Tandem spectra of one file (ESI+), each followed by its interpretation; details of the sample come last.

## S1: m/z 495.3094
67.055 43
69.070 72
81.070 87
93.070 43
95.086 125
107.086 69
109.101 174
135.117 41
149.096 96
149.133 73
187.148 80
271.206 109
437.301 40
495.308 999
Small ions: 149.133 C11H17+, 135.117 C10H15+, 109.101 C8H13+, 107.086 C8H11+, 95.086 C7H11+, 93.070 C7H9+, 81.070 C6H9+, 69.070 C5H9+, 67.055 C5H7+. Observed at 4.3 min.

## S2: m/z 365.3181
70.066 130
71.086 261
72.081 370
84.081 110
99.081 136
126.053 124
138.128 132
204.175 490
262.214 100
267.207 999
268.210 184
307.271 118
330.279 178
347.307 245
Tentatively the lipid FA 18:3;O amide of putrescine (C22H40N2O2, [M+H]+). Estimated probability 0.53. Observed at 4.3 min.
Peak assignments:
70.066 C4H8N+
71.086 C5H11+
72.081 C4H10N+
84.081 C5H10N+
99.081 C6H11O+
138.128 C9H16N+
204.175 C14H22N+
267.207 C15H27N2O2+ (loss of C7H14)
330.279 C22H36NO+ (loss of H2O + NH3)
347.307 C22H39N2O+ (loss of H2O)

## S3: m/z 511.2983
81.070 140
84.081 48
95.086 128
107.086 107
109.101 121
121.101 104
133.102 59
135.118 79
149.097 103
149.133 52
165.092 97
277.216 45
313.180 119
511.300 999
Small ions: 149.133 C11H17+, 135.118 C10H15+, 133.102 C10H13+, 121.101 C9H13+, 109.101 C8H13+, 107.086 C8H11+, 95.086 C7H11+, 84.081 C5H10N+, 81.070 C6H9+. Commonly read as 84.081 (lysine or pipecolate immonium), though other structures fit. Observed at 4.3 min.

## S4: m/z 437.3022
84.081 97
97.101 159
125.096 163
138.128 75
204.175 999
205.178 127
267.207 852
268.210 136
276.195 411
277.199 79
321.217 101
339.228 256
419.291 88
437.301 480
Tentative composition C24H41N2O5+. Estimated probability 0.64. Observed at 4.3 min.
Peak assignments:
84.081 C5H10N+
97.101 C7H13+
125.096 C8H13O+
138.128 C9H16N+
204.175 C14H22N+
267.207 C15H27N2O2+
276.195 C17H26NO2+
321.217 C18H29N2O3+
339.228 C18H31N2O4+ (loss of C6H10O)
419.291 C24H39N2O4+ (loss of H2O)
437.301 C24H41N2O5+ (precursor)

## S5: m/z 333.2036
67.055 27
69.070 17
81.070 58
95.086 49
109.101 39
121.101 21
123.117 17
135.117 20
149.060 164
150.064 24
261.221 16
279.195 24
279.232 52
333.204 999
C18H30NaO4+; most likely C18H30O4 as [M+Na]+. No structure assigned. Estimated probability 0.76. Observed at 4.3 min.
Peak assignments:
67.055 C5H7+
69.070 C5H9+
81.070 C6H9+
95.086 C7H11+
109.101 C8H13+
121.101 C9H13+
123.117 C9H15+
135.117 C10H15+
149.060 C9H9O2+
333.204 C18H30NaO4+ (precursor)

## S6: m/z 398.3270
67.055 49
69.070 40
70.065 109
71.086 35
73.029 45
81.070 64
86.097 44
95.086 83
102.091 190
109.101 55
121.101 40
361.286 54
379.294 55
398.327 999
Composition C23H44NO4+; not identified further. This scan alone may not settle the call. Estimated probability 0.93. Observed at 4.2 min.
Peak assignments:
67.055 C5H7+
69.070 C5H9+
70.065 C4H8N+
71.086 C5H11+
73.029 C3H5O2+
81.070 C6H9+
86.097 C5H12N+
95.086 C7H11+
102.091 C5H12NO+
109.101 C8H13+
121.101 C9H13+
398.327 C23H44NO4+ (precursor)

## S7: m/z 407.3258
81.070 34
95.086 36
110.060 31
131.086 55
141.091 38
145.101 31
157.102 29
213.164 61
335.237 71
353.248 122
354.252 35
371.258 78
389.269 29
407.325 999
Small ions: 157.102 C12H13+, 145.101 C11H13+, 131.086 C10H11+, 95.086 C7H11+, 81.070 C6H9+. Observed at 4.2 min.

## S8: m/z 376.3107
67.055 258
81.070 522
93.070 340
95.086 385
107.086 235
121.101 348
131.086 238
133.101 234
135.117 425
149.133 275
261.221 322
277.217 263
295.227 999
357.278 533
Small ions: 149.133 C11H17+, 135.117 C10H15+, 133.101 C10H13+, 131.086 C10H11+, 121.101 C9H13+, 107.086 C8H11+, 95.086 C7H11+, 93.070 C7H9+, 81.070 C6H9+, 67.055 C5H7+. Observed at 4.2 min.

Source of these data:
Species: Mus musculus
Mass spectrometer: Q Exactive
Study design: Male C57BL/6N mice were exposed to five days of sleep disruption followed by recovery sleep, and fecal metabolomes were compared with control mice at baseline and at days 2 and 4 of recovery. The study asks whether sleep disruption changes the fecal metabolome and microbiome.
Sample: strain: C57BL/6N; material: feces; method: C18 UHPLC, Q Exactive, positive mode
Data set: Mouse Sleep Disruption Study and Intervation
